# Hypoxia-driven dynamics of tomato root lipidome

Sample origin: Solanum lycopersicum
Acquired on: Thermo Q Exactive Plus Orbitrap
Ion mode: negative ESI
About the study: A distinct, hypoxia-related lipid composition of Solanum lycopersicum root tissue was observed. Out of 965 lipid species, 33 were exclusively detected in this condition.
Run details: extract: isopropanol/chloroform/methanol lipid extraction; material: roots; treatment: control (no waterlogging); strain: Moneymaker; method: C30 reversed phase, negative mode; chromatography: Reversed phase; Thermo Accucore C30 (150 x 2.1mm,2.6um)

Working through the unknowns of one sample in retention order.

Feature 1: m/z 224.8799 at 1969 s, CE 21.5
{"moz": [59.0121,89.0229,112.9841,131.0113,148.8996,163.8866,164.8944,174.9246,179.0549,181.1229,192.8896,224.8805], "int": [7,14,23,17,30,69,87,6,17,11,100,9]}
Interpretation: Reads as inorganic or metal-containing ion. The spectrum may be mixed.

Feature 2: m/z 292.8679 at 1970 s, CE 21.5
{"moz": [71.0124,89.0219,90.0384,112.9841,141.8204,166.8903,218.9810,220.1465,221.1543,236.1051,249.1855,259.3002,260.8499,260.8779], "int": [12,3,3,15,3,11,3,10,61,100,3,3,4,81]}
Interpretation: Reads as inorganic or metal-containing ion. A better scan would help confirm this. The spectrum may be mixed.

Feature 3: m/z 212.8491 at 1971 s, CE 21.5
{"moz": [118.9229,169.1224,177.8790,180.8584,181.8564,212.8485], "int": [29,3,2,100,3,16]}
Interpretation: Reads as inorganic or metal-containing ion. The spectrum may be mixed.

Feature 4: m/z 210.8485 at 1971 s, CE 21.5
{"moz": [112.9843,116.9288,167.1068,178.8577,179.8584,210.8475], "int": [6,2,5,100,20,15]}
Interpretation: Reads as inorganic or metal-containing ion.

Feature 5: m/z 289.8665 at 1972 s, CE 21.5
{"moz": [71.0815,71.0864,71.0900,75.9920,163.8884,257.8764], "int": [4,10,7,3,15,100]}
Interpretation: Reads as inorganic or metal-containing ion. A better scan would help confirm this.

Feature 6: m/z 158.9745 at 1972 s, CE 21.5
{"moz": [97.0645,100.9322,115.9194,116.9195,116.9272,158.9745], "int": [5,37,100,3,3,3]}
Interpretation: Reads as inorganic or metal-containing ion.

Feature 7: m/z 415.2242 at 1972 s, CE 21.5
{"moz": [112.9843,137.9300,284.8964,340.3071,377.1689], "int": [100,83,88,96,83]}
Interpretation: Best ion formula, uncertain: C23H31N2O5-. A better scan would help confirm this. Much of the strong signal is not assigned to this ion.

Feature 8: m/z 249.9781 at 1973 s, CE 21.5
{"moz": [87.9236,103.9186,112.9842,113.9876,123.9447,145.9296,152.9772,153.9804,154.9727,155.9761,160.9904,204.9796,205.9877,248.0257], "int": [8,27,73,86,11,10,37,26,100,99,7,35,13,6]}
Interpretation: Reads as inorganic or metal-containing ion. The spectrum may be mixed.

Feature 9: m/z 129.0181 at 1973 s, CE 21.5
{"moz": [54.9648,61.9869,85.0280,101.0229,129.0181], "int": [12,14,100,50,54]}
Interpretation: Reads as inorganic or metal-containing ion. A better scan would help confirm this. The spectrum may be mixed.

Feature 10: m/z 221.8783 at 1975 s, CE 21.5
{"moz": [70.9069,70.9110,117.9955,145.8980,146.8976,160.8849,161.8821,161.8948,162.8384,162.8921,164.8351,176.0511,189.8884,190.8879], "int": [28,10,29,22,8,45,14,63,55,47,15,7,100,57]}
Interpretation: Reads as inorganic or metal-containing ion.

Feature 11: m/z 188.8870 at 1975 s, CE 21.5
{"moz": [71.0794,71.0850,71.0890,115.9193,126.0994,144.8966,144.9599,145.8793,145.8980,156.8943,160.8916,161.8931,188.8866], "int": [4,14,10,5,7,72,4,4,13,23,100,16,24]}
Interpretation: Reads as inorganic or metal-containing ion.

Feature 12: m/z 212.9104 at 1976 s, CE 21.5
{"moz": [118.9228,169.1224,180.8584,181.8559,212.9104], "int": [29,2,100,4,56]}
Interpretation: Reads as inorganic or metal-containing ion. The spectrum may be mixed.

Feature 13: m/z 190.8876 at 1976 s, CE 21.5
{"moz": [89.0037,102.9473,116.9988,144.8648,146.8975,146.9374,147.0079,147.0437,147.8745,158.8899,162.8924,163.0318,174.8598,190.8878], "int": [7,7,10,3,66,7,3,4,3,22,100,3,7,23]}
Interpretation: Reads as inorganic or metal-containing ion.

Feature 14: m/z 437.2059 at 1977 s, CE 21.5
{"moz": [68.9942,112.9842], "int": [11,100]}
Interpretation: Best ion formula, uncertain: C23H30N2NaO5-. Another ion of the same compound would help confirm this.

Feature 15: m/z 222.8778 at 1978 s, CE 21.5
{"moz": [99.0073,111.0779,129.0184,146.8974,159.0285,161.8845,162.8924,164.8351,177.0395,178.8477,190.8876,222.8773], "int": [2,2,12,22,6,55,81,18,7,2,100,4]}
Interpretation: Reads as inorganic or metal-containing ion.

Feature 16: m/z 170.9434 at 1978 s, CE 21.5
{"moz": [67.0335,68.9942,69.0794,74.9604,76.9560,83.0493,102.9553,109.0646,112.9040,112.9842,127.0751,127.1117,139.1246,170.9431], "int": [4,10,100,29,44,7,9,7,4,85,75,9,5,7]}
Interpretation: Reads as inorganic or metal-containing ion. The spectrum may be mixed.

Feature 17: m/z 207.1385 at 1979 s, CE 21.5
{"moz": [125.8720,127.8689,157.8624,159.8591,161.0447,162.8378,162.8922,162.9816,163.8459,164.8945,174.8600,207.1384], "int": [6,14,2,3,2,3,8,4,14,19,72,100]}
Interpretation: Composition C13H19O2-; not identified further. May be an in-source fragment. The spectrum may be mixed.

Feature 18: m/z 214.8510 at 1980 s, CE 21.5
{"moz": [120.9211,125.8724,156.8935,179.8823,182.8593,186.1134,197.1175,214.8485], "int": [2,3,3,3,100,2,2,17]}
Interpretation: Reads as inorganic or metal-containing ion. A better scan would help confirm this. The spectrum may be mixed.

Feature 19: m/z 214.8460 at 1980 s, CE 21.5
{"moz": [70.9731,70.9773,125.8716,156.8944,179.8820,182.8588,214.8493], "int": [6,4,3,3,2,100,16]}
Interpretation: Reads as inorganic or metal-containing ion. A better scan would help confirm this. The spectrum may be mixed.

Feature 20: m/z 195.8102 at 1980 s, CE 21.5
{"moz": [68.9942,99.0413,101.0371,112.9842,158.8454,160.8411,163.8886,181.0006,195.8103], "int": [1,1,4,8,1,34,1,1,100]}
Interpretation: Reads as inorganic or metal-containing ion.

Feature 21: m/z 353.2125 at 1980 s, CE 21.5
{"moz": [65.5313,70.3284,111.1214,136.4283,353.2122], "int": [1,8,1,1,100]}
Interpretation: Best ion formula, uncertain: C23H29O3-. A better scan would help confirm this.

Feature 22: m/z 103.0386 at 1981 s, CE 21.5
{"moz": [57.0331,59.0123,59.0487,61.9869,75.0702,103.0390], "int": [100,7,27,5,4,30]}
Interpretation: Mass differences fit CO2 to 59.0487, CH2O2 to 57.0331. No confident formula. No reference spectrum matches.

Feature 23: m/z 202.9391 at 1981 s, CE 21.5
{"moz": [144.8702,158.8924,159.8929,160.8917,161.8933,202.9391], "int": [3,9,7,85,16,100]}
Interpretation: Reads as inorganic or metal-containing ion.

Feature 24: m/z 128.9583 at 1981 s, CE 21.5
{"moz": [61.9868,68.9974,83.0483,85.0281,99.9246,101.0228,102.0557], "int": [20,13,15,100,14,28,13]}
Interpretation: Reads as inorganic or metal-containing ion. A better scan would help confirm this. The spectrum may be mixed.

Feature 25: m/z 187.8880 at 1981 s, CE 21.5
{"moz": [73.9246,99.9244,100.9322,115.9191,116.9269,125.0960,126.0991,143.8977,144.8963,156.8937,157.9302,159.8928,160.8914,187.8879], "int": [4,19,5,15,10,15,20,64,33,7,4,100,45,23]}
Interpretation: Reads as inorganic or metal-containing ion.

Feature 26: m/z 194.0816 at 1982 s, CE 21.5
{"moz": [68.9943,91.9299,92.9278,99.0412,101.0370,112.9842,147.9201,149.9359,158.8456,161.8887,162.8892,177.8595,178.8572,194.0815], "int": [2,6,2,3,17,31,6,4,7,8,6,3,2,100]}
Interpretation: Reads as inorganic or metal-containing ion. A better scan would help confirm this.

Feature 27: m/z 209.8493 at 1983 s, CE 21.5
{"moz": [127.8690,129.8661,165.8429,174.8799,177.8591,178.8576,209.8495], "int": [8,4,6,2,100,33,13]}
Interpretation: Reads as inorganic or metal-containing ion.

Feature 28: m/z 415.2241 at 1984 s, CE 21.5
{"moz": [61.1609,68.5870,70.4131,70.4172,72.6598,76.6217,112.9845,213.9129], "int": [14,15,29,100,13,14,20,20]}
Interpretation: Best ion formula, uncertain: C23H31N2O5-. A better scan would help confirm this. Much of the strong signal is not assigned to this ion.

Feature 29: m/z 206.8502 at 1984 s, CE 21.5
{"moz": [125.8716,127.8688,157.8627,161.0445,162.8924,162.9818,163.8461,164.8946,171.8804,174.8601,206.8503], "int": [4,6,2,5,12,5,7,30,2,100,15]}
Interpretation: Reads as inorganic or metal-containing ion. The spectrum may be mixed.
